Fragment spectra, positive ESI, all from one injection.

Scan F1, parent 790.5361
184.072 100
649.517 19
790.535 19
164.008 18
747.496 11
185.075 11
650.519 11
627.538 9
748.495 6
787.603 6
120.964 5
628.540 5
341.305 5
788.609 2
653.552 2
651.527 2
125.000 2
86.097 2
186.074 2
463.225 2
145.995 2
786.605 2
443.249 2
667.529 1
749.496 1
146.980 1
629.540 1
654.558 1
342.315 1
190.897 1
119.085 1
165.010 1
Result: Best ion formula, uncertain: C45H77NO8P+. Elutes at 658 s.
Peaks:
  m/z 184.072 C5H15NO4P+
  m/z 649.517 C43H69O4+
  m/z 650.519 C39H73NO4P+
  m/z 747.496 C43H72O8P+
  m/z 790.535 precursor

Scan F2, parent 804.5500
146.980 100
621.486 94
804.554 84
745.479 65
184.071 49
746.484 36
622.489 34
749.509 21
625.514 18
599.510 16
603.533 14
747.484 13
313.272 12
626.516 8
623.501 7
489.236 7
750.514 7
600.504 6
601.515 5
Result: A weak lead: PC 36:4, C44H80NO8P, [M+Na]+. Elutes at 649 s.
Peaks:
  m/z 146.980 C2H5NaO4P+
  m/z 313.272 C19H37O3+
  m/z 489.236 C25H39NaO6P+
  m/z 745.479 C41H71NaO8P+
  m/z 804.554 precursor

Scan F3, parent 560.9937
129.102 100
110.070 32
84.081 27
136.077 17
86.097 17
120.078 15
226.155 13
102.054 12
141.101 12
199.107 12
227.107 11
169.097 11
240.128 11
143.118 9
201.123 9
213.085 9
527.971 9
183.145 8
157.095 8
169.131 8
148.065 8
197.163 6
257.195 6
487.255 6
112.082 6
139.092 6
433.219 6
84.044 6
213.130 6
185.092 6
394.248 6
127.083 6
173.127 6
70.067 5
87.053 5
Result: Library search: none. No confident formula. Small ions: 143.118 C7H15N2O+, 102.054 C4H8NO2+, 86.097 C5H12N+, 84.081 C5H10N+, 84.044 C4H6NO+. Elutes at 242 s.

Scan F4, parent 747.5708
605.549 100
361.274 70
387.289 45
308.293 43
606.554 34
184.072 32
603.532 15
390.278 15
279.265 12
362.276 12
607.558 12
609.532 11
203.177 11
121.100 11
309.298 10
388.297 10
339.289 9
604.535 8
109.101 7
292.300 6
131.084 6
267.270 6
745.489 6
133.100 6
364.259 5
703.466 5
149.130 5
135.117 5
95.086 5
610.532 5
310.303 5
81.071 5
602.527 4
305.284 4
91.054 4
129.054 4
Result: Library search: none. No confident formula. Small ions: 135.117 C10H15+, 109.101 C8H13+. Elutes at 607 s.

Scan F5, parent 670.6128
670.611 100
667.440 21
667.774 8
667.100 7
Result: Ion formula C42H81NNaO3+; adduct and structure open. This ion alone may not settle the call. Elutes at 706 s.

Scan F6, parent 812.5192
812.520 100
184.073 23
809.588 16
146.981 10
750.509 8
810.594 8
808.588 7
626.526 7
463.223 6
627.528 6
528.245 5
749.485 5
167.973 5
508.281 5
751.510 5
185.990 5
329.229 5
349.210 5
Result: Best ion formula, uncertain: C45H76NNaO8P+. Class: Glycerophospholipids. A better scan would help confirm this. Elutes at 667 s.
Peaks:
  m/z 146.981 C2H5NaO4P+
  m/z 185.990 C4H6NNaO4P+
  m/z 528.245 C27H40NNaO6P+
  m/z 749.485 C44H71NaO6P+
  m/z 812.520 precursor

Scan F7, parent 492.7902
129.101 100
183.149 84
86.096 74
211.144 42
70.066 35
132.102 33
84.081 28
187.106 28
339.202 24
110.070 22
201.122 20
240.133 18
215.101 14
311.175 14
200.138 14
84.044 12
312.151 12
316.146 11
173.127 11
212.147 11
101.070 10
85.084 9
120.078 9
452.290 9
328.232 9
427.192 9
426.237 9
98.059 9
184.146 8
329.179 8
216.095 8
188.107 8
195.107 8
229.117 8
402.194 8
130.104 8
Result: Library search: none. No confident formula. Small ions: 101.070 C4H9N2O+, 86.096 C5H12N+, 84.081 C5H10N+, 84.044 C4H6NO+, 70.066 C4H8N+. Elutes at 240 s.

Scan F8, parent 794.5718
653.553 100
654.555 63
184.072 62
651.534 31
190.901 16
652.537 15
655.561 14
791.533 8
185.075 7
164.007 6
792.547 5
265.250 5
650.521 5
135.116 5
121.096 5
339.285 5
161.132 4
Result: Best ion formula, uncertain: C45H81NO8P+. Class: Glycerophospholipids. A better scan would help confirm this. Elutes at 636 s.
Peaks:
  m/z 135.116 C10H15+
  m/z 161.132 C12H17+
  m/z 184.072 C5H15NO4P+
  m/z 265.250 C18H33O+
  m/z 339.285 C21H39O3+
  m/z 650.521 C39H73NO4P+
  m/z 651.534 C43H71O4+
  m/z 654.555 C39H77NO4P+

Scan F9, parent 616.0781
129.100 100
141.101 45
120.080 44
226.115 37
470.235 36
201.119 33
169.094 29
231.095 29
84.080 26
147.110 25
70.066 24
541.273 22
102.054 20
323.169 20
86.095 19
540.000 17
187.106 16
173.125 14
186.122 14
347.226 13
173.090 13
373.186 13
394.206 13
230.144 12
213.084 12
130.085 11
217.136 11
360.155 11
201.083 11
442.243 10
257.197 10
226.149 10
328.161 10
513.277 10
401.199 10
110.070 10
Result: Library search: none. No confident formula. Small ions: 120.080 C8H10N+, 102.054 C4H8NO2+, 86.095 C5H12N+, 84.080 C5H10N+, 70.066 C4H8N+. Elutes at 250 s.

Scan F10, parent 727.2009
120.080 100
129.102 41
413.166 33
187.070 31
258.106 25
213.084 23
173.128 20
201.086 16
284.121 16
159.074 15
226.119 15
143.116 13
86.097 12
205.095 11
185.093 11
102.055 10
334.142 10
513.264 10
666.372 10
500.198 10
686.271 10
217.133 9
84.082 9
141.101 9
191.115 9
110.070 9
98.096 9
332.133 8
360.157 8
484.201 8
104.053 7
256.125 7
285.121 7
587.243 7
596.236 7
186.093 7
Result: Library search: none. No confident formula. Small ions: 120.080 C8H10N+, 102.055 C4H8NO2+, 98.096 C6H12N+, 86.097 C5H12N+. Elutes at 264 s.

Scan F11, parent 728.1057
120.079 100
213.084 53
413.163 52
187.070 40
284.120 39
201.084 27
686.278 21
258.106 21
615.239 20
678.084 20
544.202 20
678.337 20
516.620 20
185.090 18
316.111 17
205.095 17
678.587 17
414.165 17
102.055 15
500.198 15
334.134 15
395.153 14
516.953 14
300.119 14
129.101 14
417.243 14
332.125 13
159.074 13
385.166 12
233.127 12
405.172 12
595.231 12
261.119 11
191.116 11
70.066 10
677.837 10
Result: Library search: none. No confident formula. Small ions: 102.055 C4H8NO2+, 70.066 C4H8N+. Elutes at 250 s.

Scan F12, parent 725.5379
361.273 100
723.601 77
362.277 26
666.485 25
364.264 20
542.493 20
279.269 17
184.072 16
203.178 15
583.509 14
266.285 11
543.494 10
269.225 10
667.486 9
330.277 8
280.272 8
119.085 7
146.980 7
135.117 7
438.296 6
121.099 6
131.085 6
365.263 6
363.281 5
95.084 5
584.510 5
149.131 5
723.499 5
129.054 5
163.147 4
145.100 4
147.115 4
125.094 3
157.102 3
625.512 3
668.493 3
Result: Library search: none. No confident formula. Small ions: 135.117 C10H15+, 131.085 C10H11+, 119.085 C9H11+. Elutes at 576 s.

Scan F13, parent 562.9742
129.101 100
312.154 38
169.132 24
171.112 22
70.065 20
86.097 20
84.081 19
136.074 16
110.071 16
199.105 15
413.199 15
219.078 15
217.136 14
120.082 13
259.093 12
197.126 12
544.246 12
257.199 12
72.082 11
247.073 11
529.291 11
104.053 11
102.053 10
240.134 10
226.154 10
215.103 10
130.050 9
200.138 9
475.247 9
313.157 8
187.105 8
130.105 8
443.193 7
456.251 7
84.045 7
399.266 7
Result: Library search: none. No confident formula. Small ions: 130.050 C5H8NO3+, 86.097 C5H12N+, 84.081 C5H10N+, 84.045 C4H6NO+, 70.065 C4H8N+. Elutes at 238 s.

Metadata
Source given for the study: food metagenome
MS platform: maXis
Study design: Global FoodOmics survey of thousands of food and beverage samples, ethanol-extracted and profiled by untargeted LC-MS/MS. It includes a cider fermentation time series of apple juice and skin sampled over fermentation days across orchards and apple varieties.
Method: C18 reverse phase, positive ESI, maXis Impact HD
Material: food
Extract: ethanol-water
Data set: GFOP - Food - Plate1-26;28
Tags: Food, Global FoodOmics, GFOP, Beverage
Repository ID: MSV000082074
